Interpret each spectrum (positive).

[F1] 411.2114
strong (>30%): 357.1807 [C20H25N2O4+] 200.1279 [C10H18NO3+] 86.0965 [C5H12N+] 164.1069 [C10H14NO+]
medium (5-30%): 358.1837 166.1226 [C10H16NO+] 120.0807 96.0443 [C5H6NO+] 182.1172 [C10H16NO2+] 244.0963 70.0654 [C4H8N+] 329.1857 [C19H25N2O3+] 375.1904 [C20H27N2O5+] 218.1389 [C10H20NO4+]
Annotation: Likely formula C20H30N2O7 ([M+H]+, ion C20H31N2O7+). Likely class: Carboxylic acids and derivatives. This scan alone may not settle the call. tR 2.7 min.

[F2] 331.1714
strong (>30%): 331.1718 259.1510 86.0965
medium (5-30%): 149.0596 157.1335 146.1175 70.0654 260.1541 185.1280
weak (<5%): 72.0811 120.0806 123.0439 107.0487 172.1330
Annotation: Low-mass fragments fit 86.0965 C5H12N+, 72.0811 C4H10N+, 70.0654 C4H8N+. Often a marker: 86.0965 (leucine or isoleucine immonium), 70.0654 (proline immonium); isomers are possible. tR 2.7 min.

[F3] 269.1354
strong (>30%): 269.1354 [precursor]
medium (5-30%): 76.0394 135.1167 [C10H15+] 177.1273 [C12H17O+] 149.1327 [C11H17+] 252.1590 107.0851 [C8H11+] 93.0700 [C7H9+] 81.0700 [C6H9+]
weak (<5%): 153.1273 [C10H17O+] 133.1009 [C10H13+] 233.1539 95.0855 [C7H11+] 121.1008 [C9H13+]
Annotation: Best ion formula, uncertain: C12H22NaO5+. tR 2.8 min.

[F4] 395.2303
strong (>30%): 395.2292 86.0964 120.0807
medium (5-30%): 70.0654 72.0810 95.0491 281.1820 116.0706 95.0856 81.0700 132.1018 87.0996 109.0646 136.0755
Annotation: Low-mass fragments fit 116.0706 C5H10NO2+, 95.0856 C7H11+, 86.0964 C5H12N+, 81.0700 C6H9+, 72.0810 C4H10N+, 70.0654 C4H8N+. Often a marker: 86.0964 (leucine or isoleucine immonium), 70.0654 (proline immonium); isomers are possible. tR 2.7 min.

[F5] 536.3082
strong (>30%): 86.0965 [C5H12N+] 72.0810 [C4H10N+] 120.0807 70.0654 [C4H8N+] 136.0757 [C8H10NO+] 187.1438 [C9H19N2O2+]
medium (5-30%): 215.1389 [C10H19N2O3+] 265.1181 [C13H17N2O4+] 293.1121 [C14H17N2O5+] 166.0860 [C9H12NO2+] 116.0706 [C5H10NO2+] 245.1862 [C12H25N2O3+] 132.1018 [C6H14NO2+] 84.0444 [C4H6NO+]
Annotation: Likely formula C26H41N5O7 ([M+H]+, ion C26H42N5O7+). tR 2.7 min.

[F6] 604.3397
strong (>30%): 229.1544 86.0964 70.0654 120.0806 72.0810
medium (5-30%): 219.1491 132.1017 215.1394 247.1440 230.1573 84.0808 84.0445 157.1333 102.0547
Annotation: Low-mass fragments fit 102.0547 C4H8NO2+, 86.0964 C5H12N+, 84.0808 C5H10N+, 84.0445 C4H6NO+, 72.0810 C4H10N+, 70.0654 C4H8N+. Often a marker: 86.0964 (leucine or isoleucine immonium), 70.0654 (proline immonium); isomers are possible. tR 2.7 min.

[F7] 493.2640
strong (>30%): 86.0965 [C5H12N+] 120.0807 72.0810 [C4H10N+] 70.0654 [C4H8N+]
medium (5-30%): 279.1692 [C15H23N2O3+] 201.1227 [C9H17N2O3+] 187.1075 [C8H15N2O3+] 263.1021 [C13H15N2O4+] 215.1019 [C9H15N2O4+] 235.1074 [C12H15N2O3+] 381.2110 [C18H29N4O5+] 231.1709 [C11H23N2O3+] 229.1183 [C10H17N2O4+] 84.0810 [C5H10N+]
Annotation: Likely formula C24H36N4O7 ([M+H]+, ion C24H37N4O7+). tR 2.7 min.

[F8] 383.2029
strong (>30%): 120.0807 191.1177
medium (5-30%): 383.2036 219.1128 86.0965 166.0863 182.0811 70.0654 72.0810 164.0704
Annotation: Tentative formulas, best first: C15H31N2O9+ (score 0.12, explains 95%). Low-mass fragments fit 86.0965 C5H12N+, 72.0810 C4H10N+, 70.0654 C4H8N+. tR 2.6 min.

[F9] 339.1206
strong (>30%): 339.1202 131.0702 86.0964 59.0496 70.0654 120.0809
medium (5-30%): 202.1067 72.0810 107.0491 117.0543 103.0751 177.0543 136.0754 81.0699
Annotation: Tentative formulas, best first: C12H23N2O7S+ (score 0.09, explains 96%). Low-mass fragments fit 117.0543 C5H9O3+, 86.0964 C5H12N+, 81.0699 C6H9+, 72.0810 C4H10N+, 70.0654 C4H8N+, 59.0496 C3H7O+. Often a marker: 86.0964 (leucine or isoleucine immonium), 70.0654 (proline immonium); isomers are possible. tR 2.7 min.

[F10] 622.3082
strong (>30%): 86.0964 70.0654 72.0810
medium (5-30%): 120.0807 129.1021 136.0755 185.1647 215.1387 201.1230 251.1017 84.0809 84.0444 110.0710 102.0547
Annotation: Low-mass fragments fit 110.0710 C5H8N3+, 102.0547 C4H8NO2+, 86.0964 C5H12N+, 84.0809 C5H10N+, 84.0444 C4H6NO+, 72.0810 C4H10N+, 70.0654 C4H8N+. Often a marker: 86.0964 (leucine or isoleucine immonium), 70.0654 (proline immonium); isomers are possible. tR 2.6 min.

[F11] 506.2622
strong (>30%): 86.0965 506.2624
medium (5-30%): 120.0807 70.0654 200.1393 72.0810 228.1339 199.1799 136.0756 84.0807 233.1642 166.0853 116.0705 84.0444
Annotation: Low-mass fragments fit 116.0705 C5H10NO2+, 86.0965 C5H12N+, 84.0807 C5H10N+, 84.0444 C4H6NO+, 72.0810 C4H10N+, 70.0654 C4H8N+. Often a marker: 86.0965 (leucine or isoleucine immonium), 70.0654 (proline immonium); isomers are possible. tR 2.8 min.

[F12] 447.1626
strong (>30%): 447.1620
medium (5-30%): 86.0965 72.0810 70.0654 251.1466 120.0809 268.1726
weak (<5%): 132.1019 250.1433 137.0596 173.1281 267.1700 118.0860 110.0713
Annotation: Low-mass fragments fit 118.0860 C5H12NO2+, 86.0965 C5H12N+, 72.0810 C4H10N+, 70.0654 C4H8N+. Often a marker: 86.0965 (leucine or isoleucine immonium), 70.0654 (proline immonium); isomers are possible. tR 2.8 min.

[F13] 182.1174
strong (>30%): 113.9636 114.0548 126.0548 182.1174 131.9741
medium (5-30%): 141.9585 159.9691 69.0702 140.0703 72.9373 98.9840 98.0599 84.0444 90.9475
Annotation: Best ion formula, uncertain: C10H16NO2+. This scan alone may not settle the call. Much of the strong signal is not assigned to this ion. tR 2.8 min.

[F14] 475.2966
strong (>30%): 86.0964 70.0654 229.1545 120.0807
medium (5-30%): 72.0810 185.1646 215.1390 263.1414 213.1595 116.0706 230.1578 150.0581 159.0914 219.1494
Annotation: Tentative formulas, best first: C27H43N2O3S+ (score 0.08, explains 97%). Low-mass fragments fit 159.0914 C10H11N2+, 116.0706 C5H10NO2+, 86.0964 C5H12N+, 72.0810 C4H10N+, 70.0654 C4H8N+. Often a marker: 86.0964 (leucine or isoleucine immonium), 70.0654 (proline immonium); isomers are possible. tR 2.7 min.

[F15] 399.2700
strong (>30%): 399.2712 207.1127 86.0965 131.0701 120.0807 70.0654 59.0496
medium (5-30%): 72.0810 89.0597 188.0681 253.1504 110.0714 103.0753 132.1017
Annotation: Low-mass fragments fit 89.0597 C4H9O2+, 86.0965 C5H12N+, 72.0810 C4H10N+, 70.0654 C4H8N+, 59.0496 C3H7O+. Often a marker: 89.0597 (polyethylene glycol unit), 86.0965 (leucine or isoleucine immonium), 70.0654 (proline immonium); isomers are possible. tR 2.6 min.

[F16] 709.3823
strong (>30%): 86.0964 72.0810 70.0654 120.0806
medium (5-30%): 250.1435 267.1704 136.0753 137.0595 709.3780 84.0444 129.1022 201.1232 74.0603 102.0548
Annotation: Low-mass fragments fit 102.0548 C4H8NO2+, 86.0964 C5H12N+, 84.0444 C4H6NO+, 74.0603 C3H8NO+, 72.0810 C4H10N+, 70.0654 C4H8N+. Often a marker: 86.0964 (leucine or isoleucine immonium), 70.0654 (proline immonium); isomers are possible. tR 2.8 min.

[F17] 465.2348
strong (>30%): 465.2354 [precursor] 86.0965 [C5H12N+]
medium (5-30%): 70.0654 [C4H8N+] 120.0806 72.0810 [C4H10N+] 110.0713
weak (<5%): 156.0762 136.0756 [C8H10NO+] 132.1019 [C6H14NO2+] 159.0914 [C10H11N2+] 84.0808 [C5H10N+] 116.0705 [C5H10NO2+] 229.1541 [C11H21N2O3+] 84.0443 [C4H6NO+]
Annotation: Best ion formula, uncertain: C25H34N2NaO5+. This ion alone may not settle the call. tR 2.8 min.

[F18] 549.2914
strong (>30%): 86.0964 [C5H12N+] 146.0810 [C6H12NO3+] 116.0705 [C5H10NO2+] 120.0806 159.0916 [C10H11N2+] 70.0654 [C4H8N+] 263.1384 [C14H19N2O3+] 259.1648 [C12H23N2O4+] 72.0810 [C4H10N+] 287.1597 [C13H23N2O5+]
medium (5-30%): 100.0756 [C5H10NO+] 301.1537 [C17H21N2O3+] 136.0757 [C8H10NO+] 264.1411
Annotation: Likely formula C27H40N4O8 ([M+H]+, ion C27H41N4O8+). tR 2.7 min.

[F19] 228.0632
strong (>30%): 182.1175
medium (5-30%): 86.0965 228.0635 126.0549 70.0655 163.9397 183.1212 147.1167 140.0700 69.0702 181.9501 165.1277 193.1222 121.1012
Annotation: Likely iron adduct ion: FeC4H18N3O4+. This scan alone may not settle the call. tR 2.7 min.

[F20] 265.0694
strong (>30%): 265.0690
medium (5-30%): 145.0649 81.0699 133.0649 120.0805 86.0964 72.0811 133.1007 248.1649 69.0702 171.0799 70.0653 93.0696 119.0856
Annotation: Best ion formula, uncertain: C12H10N4NaO2+. This ion alone may not settle the call. tR 2.7 min.

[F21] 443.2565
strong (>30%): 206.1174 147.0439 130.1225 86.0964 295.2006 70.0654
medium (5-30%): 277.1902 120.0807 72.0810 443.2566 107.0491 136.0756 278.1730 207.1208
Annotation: Tentative formulas, best first: C22H39N2O5S+ (score 0.28, explains 93%). Low-mass fragments fit 86.0964 C5H12N+, 72.0810 C4H10N+, 70.0654 C4H8N+. Often a marker: 86.0964 (leucine or isoleucine immonium), 70.0654 (proline immonium); isomers are possible. tR 2.8 min.

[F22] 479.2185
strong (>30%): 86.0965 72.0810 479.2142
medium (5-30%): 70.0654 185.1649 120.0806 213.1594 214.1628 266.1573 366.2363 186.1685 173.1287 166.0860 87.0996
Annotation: Low-mass fragments fit 86.0965 C5H12N+, 72.0810 C4H10N+, 70.0654 C4H8N+. Often a marker: 86.0965 (leucine or isoleucine immonium), 70.0654 (proline immonium); isomers are possible. tR 2.8 min.

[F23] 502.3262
strong (>30%): 86.0964 [C5H12N+] 72.0810 [C4H10N+] 254.1494 [C12H20N3O3+] 143.1177 [C7H15N2O+] 173.1283 [C8H17N2O2+]
medium (5-30%): 272.1598 [C12H22N3O4+] 171.1126 [C8H15N2O2+] 70.0654 [C4H8N+] 74.0602 [C3H8NO+] 201.1232 [C9H17N2O3+] 353.2184 [C17H29N4O4+] 120.0806 129.1021 325.2229
Annotation: Likely formula C23H43N5O7 ([M+H]+, ion C23H44N5O7+). This scan alone may not settle the call. tR 2.6 min.

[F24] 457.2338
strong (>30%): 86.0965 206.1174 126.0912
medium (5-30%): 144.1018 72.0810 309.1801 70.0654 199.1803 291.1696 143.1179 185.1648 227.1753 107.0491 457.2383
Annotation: Tentative formulas, best first: C25H33N2O6+ (score 0.15, explains 97%). Low-mass fragments fit 86.0965 C5H12N+, 72.0810 C4H10N+, 70.0654 C4H8N+. Often a marker: 86.0965 (leucine or isoleucine immonium), 70.0654 (proline immonium); isomers are possible. tR 2.8 min.

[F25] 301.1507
strong (>30%): 301.1511 [precursor] 86.0964 [C5H12N+] 188.0681
medium (5-30%): 70.0655 [C4H8N+] 120.0807 72.0811 [C4H10N+] 107.0489 [C7H7O+]
weak (<5%): 154.0837 189.0718 282.1198 132.1020 [C6H14NO2+] 81.0697 [C6H9+] 69.0701 [C5H9+] 123.0438 [C7H7O2+]
Annotation: Best ion formula, uncertain: C12H21N4O5+. This spectrum alone may not be enough to confirm it. tR 2.7 min.

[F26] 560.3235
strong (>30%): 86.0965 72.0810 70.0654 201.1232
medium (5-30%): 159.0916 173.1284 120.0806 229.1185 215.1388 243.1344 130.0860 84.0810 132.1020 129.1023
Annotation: Low-mass fragments fit 159.0916 C10H11N2+, 86.0965 C5H12N+, 84.0810 C5H10N+, 72.0810 C4H10N+, 70.0654 C4H8N+. Often a marker: 159.0916 (tryptophan immonium), 86.0965 (leucine or isoleucine immonium), 70.0654 (proline immonium); isomers are possible. tR 2.6 min.

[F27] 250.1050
strong (>30%): 250.1045 [precursor]
medium (5-30%): 136.0367 [C5H7NNaO2+]
weak (<5%): 123.0802 [C8H11O+] 189.0539 95.0853 [C7H11+] 93.0697 [C7H9+] 231.1375 81.0697 [C6H9+] 107.0856 [C8H11+] 105.0697 [C8H9+] 134.0323 59.0495 [C3H7O+] 117.0699 [C9H9+] 119.0856 [C9H11+]
Annotation: Likely formula C11H17NO4 ([M+Na]+, ion C11H17NNaO4+). tR 2.8 min.

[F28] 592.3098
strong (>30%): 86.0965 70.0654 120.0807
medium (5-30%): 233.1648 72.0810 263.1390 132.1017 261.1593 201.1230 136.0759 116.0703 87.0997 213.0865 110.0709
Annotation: Low-mass fragments fit 136.0759 C8H10NO+, 116.0703 C5H10NO2+, 110.0709 C5H8N3+, 86.0965 C5H12N+, 72.0810 C4H10N+, 70.0654 C4H8N+. Often a marker: 86.0965 (leucine or isoleucine immonium), 70.0654 (proline immonium); isomers are possible. tR 2.6 min.

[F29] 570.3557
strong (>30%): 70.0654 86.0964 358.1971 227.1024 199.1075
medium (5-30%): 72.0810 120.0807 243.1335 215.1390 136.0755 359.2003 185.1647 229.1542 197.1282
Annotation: Low-mass fragments fit 86.0964 C5H12N+, 72.0810 C4H10N+, 70.0654 C4H8N+. Often a marker: 86.0964 (leucine or isoleucine immonium), 70.0654 (proline immonium); isomers are possible. tR 2.7 min.

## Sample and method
Organism: Mus musculus
Acquired on: Q Exactive
Strain: C57BL/6N
Method: C18 UHPLC, Q Exactive, positive mode
Material: feces
Project: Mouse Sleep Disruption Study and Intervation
Keywords: Sleep Disruption
